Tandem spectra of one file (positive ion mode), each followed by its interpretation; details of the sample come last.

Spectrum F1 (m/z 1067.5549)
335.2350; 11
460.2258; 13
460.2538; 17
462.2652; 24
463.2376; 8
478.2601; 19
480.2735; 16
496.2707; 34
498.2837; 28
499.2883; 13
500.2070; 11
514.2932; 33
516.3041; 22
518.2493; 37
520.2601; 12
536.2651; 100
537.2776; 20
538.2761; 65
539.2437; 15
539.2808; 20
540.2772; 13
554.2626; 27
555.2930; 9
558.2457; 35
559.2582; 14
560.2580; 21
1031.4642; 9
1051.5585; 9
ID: Ion formula probably C52H88N2NaO15S2+. This ion alone may not settle the call. Much of the strong signal is not assigned to this ion. RT 4.2 min.

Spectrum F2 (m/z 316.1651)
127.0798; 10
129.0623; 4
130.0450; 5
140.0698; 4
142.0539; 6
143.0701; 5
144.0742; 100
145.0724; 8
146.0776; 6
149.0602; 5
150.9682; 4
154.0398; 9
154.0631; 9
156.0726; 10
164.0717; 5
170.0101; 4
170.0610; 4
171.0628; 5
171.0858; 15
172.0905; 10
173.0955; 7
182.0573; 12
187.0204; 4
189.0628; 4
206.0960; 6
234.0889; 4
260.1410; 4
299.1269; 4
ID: Composition C17H22N3O3+; not identified further. A better scan would help confirm this. Much of the strong signal is not assigned to this ion. RT 2.9 min.

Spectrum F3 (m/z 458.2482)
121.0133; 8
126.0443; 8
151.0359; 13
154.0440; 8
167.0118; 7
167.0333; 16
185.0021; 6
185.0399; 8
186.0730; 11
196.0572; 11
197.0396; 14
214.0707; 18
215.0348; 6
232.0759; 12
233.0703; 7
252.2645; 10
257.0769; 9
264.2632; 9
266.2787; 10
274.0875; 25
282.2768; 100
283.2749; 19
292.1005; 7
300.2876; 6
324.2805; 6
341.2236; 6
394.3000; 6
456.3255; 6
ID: Ranked ion formulas (unconfirmed): C21H36N3O8+, score 0.13. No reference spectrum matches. RT 5.1 min.

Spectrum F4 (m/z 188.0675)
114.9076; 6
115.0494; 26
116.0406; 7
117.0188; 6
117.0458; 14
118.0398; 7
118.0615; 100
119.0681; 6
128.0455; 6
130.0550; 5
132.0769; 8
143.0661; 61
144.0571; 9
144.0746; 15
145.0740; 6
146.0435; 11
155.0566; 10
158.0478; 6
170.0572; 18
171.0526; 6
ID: Composition C9H11NNaO2+; not identified further. This ion alone may not settle the call. RT 0.8 min.

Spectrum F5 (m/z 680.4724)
200.9502; 30
270.9272; 10
270.9684; 23
439.1912; 25
440.2018; 13 [C25H31NO4P+]
495.1518; 12
495.1902; 19
495.2684; 100 [C30H40O4P+]
496.1945; 9
496.2607; 30 [C29H39NO4P+]
497.2580; 18
513.3162; 9 [C31H46O4P+]
551.3264; 81 [C34H48O4P+]
552.3248; 31 [C33H47NO4P+]
553.3329; 9
607.3932; 72 [C38H56O4P+ (C4H11N lost)]
607.4832; 9
608.3999; 28
609.3798; 11
615.4985; 17
663.4408; 23
664.4063; 9
664.4754; 13
678.4185; 10
ID: Ion formula probably C42H67NO4P+. A better scan would help confirm this. RT 9.9 min.

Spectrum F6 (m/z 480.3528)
95.0663; 4
109.0229; 4
126.0185; 5 [C5H4NO3+]
135.0709; 5
167.0303; 4
170.0806; 4 [C8H12NO3+]
188.0851; 5
200.1499; 5
204.0829; 6
206.0987; 15
208.0658; 6
224.1146; 13 [C8H18NO6+]
252.2668; 5 [C17H34N+]
254.2780; 5
264.2696; 13
265.2520; 6
270.2813; 8 [C17H36NO+]
282.2775; 55 [C18H36NO+]
283.2787; 13
300.2260; 6
300.2877; 63 [C18H38NO2+]
301.2905; 11
318.2979; 100 [C18H40NO3+]
319.3066; 24
324.2885; 5
342.3021; 5 [C20H40NO3+]
347.0864; 11
360.3087; 6 [C20H42NO4+]
ID: Tentatively the lipid HexSPB 18:0;O3 (C24H49NO8, [M+H]+). RT 5.0 min.

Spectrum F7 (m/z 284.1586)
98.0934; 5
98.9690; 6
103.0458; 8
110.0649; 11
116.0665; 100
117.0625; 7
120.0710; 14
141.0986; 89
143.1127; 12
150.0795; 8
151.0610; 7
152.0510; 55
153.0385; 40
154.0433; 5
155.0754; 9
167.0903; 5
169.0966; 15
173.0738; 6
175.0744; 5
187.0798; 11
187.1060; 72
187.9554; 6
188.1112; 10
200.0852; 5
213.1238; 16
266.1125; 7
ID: Ion formula probably C13H22N3O4+. Much of the strong signal is not assigned to this ion. RT 0.4 min.

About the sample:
Source given for the study: animalia
MS platform: maXis
Preparation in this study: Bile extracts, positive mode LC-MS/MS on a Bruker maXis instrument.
Material: bile
Method: positive mode LC-MS/MS, maXis
Project: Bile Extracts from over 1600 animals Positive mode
Keywords: Bile Acids, Animals, Bile Salts
